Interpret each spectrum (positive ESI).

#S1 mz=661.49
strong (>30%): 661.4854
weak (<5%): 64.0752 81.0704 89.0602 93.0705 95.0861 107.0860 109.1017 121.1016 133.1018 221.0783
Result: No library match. Formula: undetermined. Small ions: 109.1017 C8H13+, 107.0860 C8H11+, 95.0861 C7H11+, 93.0705 C7H9+, 89.0602 C4H9O2+, 81.0704 C6H9+. Retention 505 s.

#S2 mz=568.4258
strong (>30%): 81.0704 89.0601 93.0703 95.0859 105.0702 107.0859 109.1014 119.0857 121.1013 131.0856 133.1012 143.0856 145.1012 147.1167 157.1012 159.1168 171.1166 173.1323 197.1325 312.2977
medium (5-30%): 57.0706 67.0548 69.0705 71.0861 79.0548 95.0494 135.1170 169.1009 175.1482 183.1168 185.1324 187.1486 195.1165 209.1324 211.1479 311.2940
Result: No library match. Formula: undetermined. Small ions: 173.1323 C13H17+, 171.1166 C13H15+, 169.1009 C13H13+, 159.1168 C12H15+, 157.1012 C12H13+, 145.1012 C11H13+, 143.0856 C11H11+, 131.0856 C10H11+, 119.0857 C9H11+, 109.1014 C8H13+, 107.0859 C8H11+, 105.0702 C8H9+, 95.0859 C7H11+, 95.0494 C6H7O+, 93.0703 C7H9+, 89.0601 C4H9O2+, 81.0704 C6H9+, 79.0548 C6H7+, 71.0861 C5H11+, 69.0705 C5H9+, 67.0548 C5H7+. Retention 504 s.

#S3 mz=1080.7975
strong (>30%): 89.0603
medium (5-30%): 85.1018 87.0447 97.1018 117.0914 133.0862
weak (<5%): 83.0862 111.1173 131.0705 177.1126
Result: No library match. Formula: undetermined. Small ions: 117.0914 C6H13O2+, 97.1018 C7H13+, 89.0603 C4H9O2+, 87.0447 C4H7O2+, 85.1018 C6H13+. Retention 513 s.

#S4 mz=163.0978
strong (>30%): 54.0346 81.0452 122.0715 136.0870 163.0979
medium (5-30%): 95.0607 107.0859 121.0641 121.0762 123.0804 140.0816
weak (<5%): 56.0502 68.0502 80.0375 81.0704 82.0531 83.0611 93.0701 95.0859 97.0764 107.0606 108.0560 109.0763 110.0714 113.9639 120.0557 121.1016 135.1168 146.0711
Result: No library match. Formula: undetermined. Small ions: 136.0870 C7H10N3+, 123.0804 C8H11O+, 122.0715 C6H8N3+, 121.0762 C7H9N2+, 107.0859 C8H11+, 95.0607 C5H7N2+, 81.0452 C4H5N2+. Retention 507 s.

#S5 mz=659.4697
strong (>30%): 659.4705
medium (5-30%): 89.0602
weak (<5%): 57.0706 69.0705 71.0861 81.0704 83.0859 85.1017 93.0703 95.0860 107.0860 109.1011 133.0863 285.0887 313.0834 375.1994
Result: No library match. Formula: undetermined. Small ions: 109.1011 C8H13+, 107.0860 C8H11+, 95.0860 C7H11+, 93.0703 C7H9+, 89.0602 C4H9O2+, 85.1017 C6H13+, 81.0704 C6H9+, 71.0861 C5H11+, 69.0705 C5H9+. Retention 508 s.

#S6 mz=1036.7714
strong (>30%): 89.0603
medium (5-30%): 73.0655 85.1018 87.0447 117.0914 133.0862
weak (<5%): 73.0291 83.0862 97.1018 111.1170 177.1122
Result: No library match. Formula: undetermined. Small ions: 117.0914 C6H13O2+, 89.0603 C4H9O2+, 87.0447 C4H7O2+, 85.1018 C6H13+, 73.0655 C4H9O+. Retention 513 s.

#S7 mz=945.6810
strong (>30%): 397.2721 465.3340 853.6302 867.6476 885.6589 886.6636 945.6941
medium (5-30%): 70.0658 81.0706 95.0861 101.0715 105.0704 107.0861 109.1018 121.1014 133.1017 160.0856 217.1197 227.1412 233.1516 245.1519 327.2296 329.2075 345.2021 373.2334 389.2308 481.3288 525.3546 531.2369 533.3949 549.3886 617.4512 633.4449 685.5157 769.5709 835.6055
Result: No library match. Formula: undetermined. Small ions: 109.1018 C8H13+, 107.0861 C8H11+, 105.0704 C8H9+, 101.0715 C4H9N2O+, 95.0861 C7H11+, 81.0706 C6H9+, 70.0658 C4H8N+. Retention 502 s.

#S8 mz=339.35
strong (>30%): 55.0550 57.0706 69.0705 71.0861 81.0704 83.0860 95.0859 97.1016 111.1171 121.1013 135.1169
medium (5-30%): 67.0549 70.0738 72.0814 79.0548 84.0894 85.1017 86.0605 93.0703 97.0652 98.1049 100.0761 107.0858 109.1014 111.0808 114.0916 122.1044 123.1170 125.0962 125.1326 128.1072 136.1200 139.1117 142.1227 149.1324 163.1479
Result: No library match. Formula: undetermined. Small ions: 139.1117 C9H15O+, 128.1072 C7H14NO+, 125.1326 C9H17+, 125.0962 C8H13O+, 123.1170 C9H15+, 114.0916 C6H12NO+, 111.1171 C8H15+, 111.0808 C7H11O+, 109.1014 C8H13+, 107.0858 C8H11+, 100.0761 C5H10NO+, 97.1016 C7H13+, 97.0652 C6H9O+, 95.0859 C7H11+, 93.0703 C7H9+, 86.0605 C4H8NO+, 85.1017 C6H13+, 83.0860 C6H11+, 81.0704 C6H9+, 79.0548 C6H7+, 72.0814 C4H10N+, 71.0861 C5H11+, 69.0705 C5H9+, 67.0549 C5H7+. Retention 503 s.

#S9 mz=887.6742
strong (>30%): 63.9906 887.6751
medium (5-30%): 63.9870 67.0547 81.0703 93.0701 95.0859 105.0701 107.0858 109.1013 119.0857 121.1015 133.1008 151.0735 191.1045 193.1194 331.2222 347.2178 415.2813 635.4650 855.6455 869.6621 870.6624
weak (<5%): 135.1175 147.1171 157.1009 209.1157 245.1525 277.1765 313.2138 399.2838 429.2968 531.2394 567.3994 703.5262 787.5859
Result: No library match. Formula: undetermined. Small ions: 157.1009 C12H13+, 119.0857 C9H11+, 109.1013 C8H13+, 107.0858 C8H11+, 105.0701 C8H9+, 95.0859 C7H11+, 93.0701 C7H9+, 81.0703 C6H9+, 67.0547 C5H7+. Retention 509 s.

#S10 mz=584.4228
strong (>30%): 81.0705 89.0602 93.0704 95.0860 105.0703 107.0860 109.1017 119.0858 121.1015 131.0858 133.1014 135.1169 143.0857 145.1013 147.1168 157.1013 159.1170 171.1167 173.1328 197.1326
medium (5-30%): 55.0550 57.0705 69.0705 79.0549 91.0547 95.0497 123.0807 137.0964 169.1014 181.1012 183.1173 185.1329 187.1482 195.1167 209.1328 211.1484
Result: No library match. Formula: undetermined. Small ions: 173.1328 C13H17+, 171.1167 C13H15+, 169.1014 C13H13+, 159.1170 C12H15+, 157.1013 C12H13+, 145.1013 C11H13+, 143.0857 C11H11+, 137.0964 C9H13O+, 131.0858 C10H11+, 123.0807 C8H11O+, 119.0858 C9H11+, 109.1017 C8H13+, 107.0860 C8H11+, 105.0703 C8H9+, 95.0860 C7H11+, 95.0497 C6H7O+, 93.0704 C7H9+, 91.0547 C7H7+, 89.0602 C4H9O2+, 81.0705 C6H9+, 79.0549 C6H7+, 69.0705 C5H9+, 57.0705 C4H9+. Retention 504 s.

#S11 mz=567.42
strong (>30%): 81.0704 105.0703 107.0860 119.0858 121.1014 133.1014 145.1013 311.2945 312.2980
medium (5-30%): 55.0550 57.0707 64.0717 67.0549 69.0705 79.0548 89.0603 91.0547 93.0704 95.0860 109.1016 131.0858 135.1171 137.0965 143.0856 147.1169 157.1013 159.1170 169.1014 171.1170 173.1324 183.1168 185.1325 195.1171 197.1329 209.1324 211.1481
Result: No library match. Formula: undetermined. Small ions: 173.1324 C13H17+, 171.1170 C13H15+, 169.1014 C13H13+, 159.1170 C12H15+, 157.1013 C12H13+, 145.1013 C11H13+, 143.0856 C11H11+, 137.0965 C9H13O+, 131.0858 C10H11+, 119.0858 C9H11+, 109.1016 C8H13+, 107.0860 C8H11+, 105.0703 C8H9+, 95.0860 C7H11+, 93.0704 C7H9+, 91.0547 C7H7+, 89.0603 C4H9O2+, 81.0704 C6H9+, 79.0548 C6H7+, 69.0705 C5H9+, 67.0549 C5H7+. Retention 504 s.

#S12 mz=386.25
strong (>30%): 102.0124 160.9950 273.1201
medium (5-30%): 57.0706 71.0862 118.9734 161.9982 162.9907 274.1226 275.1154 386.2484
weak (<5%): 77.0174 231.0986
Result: Ion formula probably C19H37N4S2+. The selected precursor is its M+1 isotope peak. Estimated probability 0.68. Retention 508 s.

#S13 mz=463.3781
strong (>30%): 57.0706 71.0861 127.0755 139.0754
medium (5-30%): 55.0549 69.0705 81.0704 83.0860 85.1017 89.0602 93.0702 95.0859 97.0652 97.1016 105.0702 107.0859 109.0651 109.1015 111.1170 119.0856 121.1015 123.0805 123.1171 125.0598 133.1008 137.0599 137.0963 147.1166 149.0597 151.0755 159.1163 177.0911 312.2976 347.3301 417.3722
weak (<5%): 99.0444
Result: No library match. Formula: undetermined. Small ions: 137.0963 C9H13O+, 127.0755 C7H11O2+, 125.0598 C7H9O2+, 123.1171 C9H15+, 123.0805 C8H11O+, 119.0856 C9H11+, 111.1170 C8H15+, 109.1015 C8H13+, 109.0651 C7H9O+, 107.0859 C8H11+, 105.0702 C8H9+, 97.1016 C7H13+, 97.0652 C6H9O+, 95.0859 C7H11+, 93.0702 C7H9+, 89.0602 C4H9O2+, 85.1017 C6H13+, 83.0860 C6H11+, 81.0704 C6H9+, 71.0861 C5H11+, 69.0705 C5H9+. Retention 508 s.

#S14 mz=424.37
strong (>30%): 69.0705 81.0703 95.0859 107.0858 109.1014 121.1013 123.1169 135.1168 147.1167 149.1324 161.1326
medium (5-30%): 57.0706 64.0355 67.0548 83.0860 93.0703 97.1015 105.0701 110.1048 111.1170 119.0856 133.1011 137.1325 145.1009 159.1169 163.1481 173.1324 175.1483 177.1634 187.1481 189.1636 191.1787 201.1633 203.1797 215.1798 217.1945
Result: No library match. Formula: undetermined. Small ions: 173.1324 C13H17+, 163.1481 C12H19+, 161.1326 C12H17+, 159.1169 C12H15+, 149.1324 C11H17+, 145.1009 C11H13+, 137.1325 C10H17+, 123.1169 C9H15+, 119.0856 C9H11+, 111.1170 C8H15+, 109.1014 C8H13+, 107.0858 C8H11+, 105.0701 C8H9+, 97.1015 C7H13+, 95.0859 C7H11+, 93.0703 C7H9+, 83.0860 C6H11+, 81.0703 C6H9+, 69.0705 C5H9+, 67.0548 C5H7+. Retention 506 s.

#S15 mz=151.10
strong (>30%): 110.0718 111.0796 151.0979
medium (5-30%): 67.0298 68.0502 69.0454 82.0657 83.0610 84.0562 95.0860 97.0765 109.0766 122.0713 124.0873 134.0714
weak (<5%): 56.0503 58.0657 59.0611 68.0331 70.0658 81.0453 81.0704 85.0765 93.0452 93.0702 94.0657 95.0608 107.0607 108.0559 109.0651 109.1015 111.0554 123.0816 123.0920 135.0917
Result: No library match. Formula: undetermined. Small ions: 124.0873 C6H10N3+, 110.0718 C5H8N3+, 109.0766 C6H9N2+, 109.0651 C7H9O+, 107.0607 C6H7N2+, 97.0765 C5H9N2+, 95.0860 C7H11+, 95.0608 C5H7N2+, 93.0702 C7H9+, 93.0452 C5H5N2+, 84.0562 C3H6N3+, 83.0610 C4H7N2+, 82.0657 C5H8N+, 81.0704 C6H9+, 70.0658 C4H8N+, 69.0454 C3H5N2+, 68.0502 C4H6N+. Retention 509 s.

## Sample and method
Organism or sample type: Euphorbiaceae
Acquired on: Q-Exactive Plus
Preparation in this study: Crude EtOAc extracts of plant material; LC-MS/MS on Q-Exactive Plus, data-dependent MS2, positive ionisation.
Extract: ethyl acetate
Method: Q-Exactive Plus, ddMS2, positive mode
Material: plant crude extract
Setting: New Caledonia
Project: New Caledonian Euphorbiaceae part2
